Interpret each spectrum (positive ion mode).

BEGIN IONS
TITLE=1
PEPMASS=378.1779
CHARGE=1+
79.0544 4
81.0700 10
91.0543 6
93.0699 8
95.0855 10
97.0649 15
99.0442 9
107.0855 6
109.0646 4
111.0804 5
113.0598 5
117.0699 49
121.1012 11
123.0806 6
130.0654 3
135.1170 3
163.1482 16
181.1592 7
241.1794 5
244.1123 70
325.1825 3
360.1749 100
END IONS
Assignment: By mass alone: 163.1482 C12H19+, 121.1012 C9H13+, 117.0699 C9H9+, 107.0855 C8H11+, 99.0442 C5H7O2+, 97.0649 C6H9O+, 95.0855 C7H11+, 93.0699 C7H9+, 91.0543 C7H7+, 81.0700 C6H9+. Elutes at 4.5 min.

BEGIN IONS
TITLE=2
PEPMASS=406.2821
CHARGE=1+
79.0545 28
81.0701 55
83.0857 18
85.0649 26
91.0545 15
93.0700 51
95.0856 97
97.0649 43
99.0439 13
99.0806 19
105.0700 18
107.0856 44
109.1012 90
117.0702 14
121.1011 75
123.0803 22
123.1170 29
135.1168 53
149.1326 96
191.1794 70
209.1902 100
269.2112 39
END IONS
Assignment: By mass alone: 149.1326 C11H17+, 135.1168 C10H15+, 123.1170 C9H15+, 121.1011 C9H13+, 117.0702 C9H9+, 109.1012 C8H13+, 107.0856 C8H11+, 105.0700 C8H9+, 99.0806 C6H11O+, 97.0649 C6H9O+, 95.0856 C7H11+, 93.0700 C7H9+, 91.0545 C7H7+, 85.0649 C5H9O+, 83.0857 C6H11+, 81.0701 C6H9+, 79.0545 C6H7+. Formula candidates: C20H40NO7+, score 0.33. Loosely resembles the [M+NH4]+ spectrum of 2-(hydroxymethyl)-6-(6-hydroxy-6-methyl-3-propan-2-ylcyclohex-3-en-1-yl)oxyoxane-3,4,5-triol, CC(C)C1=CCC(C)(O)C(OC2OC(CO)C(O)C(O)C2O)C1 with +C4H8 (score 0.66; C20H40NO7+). Elutes at 4.8 min.

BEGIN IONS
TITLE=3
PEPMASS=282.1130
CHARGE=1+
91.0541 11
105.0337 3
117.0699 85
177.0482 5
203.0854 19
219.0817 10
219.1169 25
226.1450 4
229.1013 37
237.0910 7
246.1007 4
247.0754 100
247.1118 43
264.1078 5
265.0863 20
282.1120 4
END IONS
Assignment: Tentative composition C17H16NO3+. (p = 0.65). Elutes at 4.5 min.
Peaks: m/z 91.0541 C7H7+; m/z 117.0699 C9H9+; m/z 203.0854 C16H11+ loss of CH5NO3; m/z 219.0817 C16H11O+ loss of CH5NO2; m/z 237.0910 C16H13O2+ loss of CH3NO; m/z 247.0754 C17H11O2+ loss of H2O + NH3; m/z 265.0863 C17H13O3+ loss of NH3; m/z 282.1120 C17H16NO3+ (precursor)

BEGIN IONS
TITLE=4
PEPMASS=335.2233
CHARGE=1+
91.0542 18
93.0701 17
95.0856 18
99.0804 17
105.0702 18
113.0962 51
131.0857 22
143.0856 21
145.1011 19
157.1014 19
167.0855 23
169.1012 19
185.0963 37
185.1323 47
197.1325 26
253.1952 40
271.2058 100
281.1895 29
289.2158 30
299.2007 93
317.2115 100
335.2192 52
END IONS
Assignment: Formula candidates: C20H31O4+, score 0.84. If C20H31O4+: fragments: 317.2115 C20H29O3+, 299.2007 C20H27O2+, 289.2158 C19H29O2+, 281.1895 C20H25O+, 271.2058 C19H27O+, 253.1952 C19H25+, 185.1323 C14H17+, 169.1012 C13H13+, 167.0855 C13H11+, 157.1014 C12H13+, 145.1011 C11H13+, 143.0856 C11H11+, 131.0857 C10H11+, 113.0962 C7H13O+, 105.0702 C8H9+, 99.0804 C6H11O+, 95.0856 C7H11+, 93.0701 C7H9+, 91.0542 C7H7+. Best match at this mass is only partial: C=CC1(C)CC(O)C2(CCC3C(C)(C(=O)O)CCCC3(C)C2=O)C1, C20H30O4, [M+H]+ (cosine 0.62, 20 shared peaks). Elutes at 4.5 min.

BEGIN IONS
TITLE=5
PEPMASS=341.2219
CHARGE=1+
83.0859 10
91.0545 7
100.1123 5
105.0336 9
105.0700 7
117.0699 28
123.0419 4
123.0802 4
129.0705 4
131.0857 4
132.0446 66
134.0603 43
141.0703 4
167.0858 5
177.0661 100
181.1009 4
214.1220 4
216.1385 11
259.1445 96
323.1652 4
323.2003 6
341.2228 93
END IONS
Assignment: Likely formula C21H28N2O2 ([M+H]+, ion C21H29N2O2+). (p = 0.74). Elutes at 4.6 min.
Peaks: m/z 83.0859 C6H11+; m/z 91.0545 C7H7+; m/z 100.1123 C6H14N+; m/z 105.0336 C7H5O+; m/z 105.0700 C8H9+; m/z 117.0699 C9H9+; m/z 129.0705 C10H9+; m/z 131.0857 C10H11+; m/z 132.0446 C8H6NO+; m/z 134.0603 C8H8NO+; m/z 167.0858 C13H11+; m/z 177.0661 C9H9N2O2+; m/z 214.1220 C14H16NO+; m/z 216.1385 C14H18NO+; m/z 259.1445 C15H19N2O2+ loss of C6H10; m/z 341.2228 C21H29N2O2+ (precursor)

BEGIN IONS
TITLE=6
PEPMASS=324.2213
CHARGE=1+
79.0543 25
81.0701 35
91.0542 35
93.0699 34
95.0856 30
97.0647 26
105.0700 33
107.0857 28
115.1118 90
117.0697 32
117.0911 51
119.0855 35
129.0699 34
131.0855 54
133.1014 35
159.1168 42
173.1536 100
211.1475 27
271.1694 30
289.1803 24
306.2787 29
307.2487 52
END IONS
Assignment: By mass alone: 159.1168 C12H15+, 133.1014 C10H13+, 131.0855 C10H11+, 119.0855 C9H11+, 117.0697 C9H9+, 107.0857 C8H11+, 105.0700 C8H9+, 95.0856 C7H11+, 93.0699 C7H9+, 91.0542 C7H7+, 81.0701 C6H9+, 79.0543 C6H7+. Elutes at 4.4 min.

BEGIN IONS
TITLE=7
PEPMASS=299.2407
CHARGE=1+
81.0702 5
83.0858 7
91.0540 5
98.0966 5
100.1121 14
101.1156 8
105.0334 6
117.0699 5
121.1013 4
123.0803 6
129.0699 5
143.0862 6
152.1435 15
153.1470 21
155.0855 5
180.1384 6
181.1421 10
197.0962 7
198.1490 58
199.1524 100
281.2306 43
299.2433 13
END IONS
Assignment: Losses from the precursor: H2O to 281.2306. By mass alone: 100.1121 C6H14N+, 91.0540 C7H7+, 83.0858 C6H11+. Elutes at 4.4 min.

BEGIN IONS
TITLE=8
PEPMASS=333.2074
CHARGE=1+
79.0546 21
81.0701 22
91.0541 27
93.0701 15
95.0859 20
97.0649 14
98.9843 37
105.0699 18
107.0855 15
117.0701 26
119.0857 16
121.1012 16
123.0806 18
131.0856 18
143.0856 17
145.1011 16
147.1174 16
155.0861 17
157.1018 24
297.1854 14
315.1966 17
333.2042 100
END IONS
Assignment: Likely formula C20H28O4 ([M+H]+, ion C20H29O4+). (p = 0.77). Elutes at 4.6 min.
Peaks: m/z 79.0546 C6H7+; m/z 81.0701 C6H9+; m/z 91.0541 C7H7+; m/z 93.0701 C7H9+; m/z 95.0859 C7H11+; m/z 97.0649 C6H9O+; m/z 105.0699 C8H9+; m/z 107.0855 C8H11+; m/z 117.0701 C9H9+; m/z 119.0857 C9H11+; m/z 121.1012 C9H13+; m/z 131.0856 C10H11+; m/z 143.0856 C11H11+; m/z 145.1011 C11H13+; m/z 147.1174 C11H15+; m/z 155.0861 C12H11+; m/z 157.1018 C12H13+; m/z 297.1854 C20H25O2+ loss of 2 H2O; m/z 315.1966 C20H27O3+ loss of H2O; m/z 333.2042 C20H29O4+ (precursor)

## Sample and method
Source: Marinobacter
Acquired on: Q Exactive
Preparation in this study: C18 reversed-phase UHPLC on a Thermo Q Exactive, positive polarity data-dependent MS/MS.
Treatment: iron 3 mM
Project: Bacterial inhibitory zone exp 20190118
MassIVE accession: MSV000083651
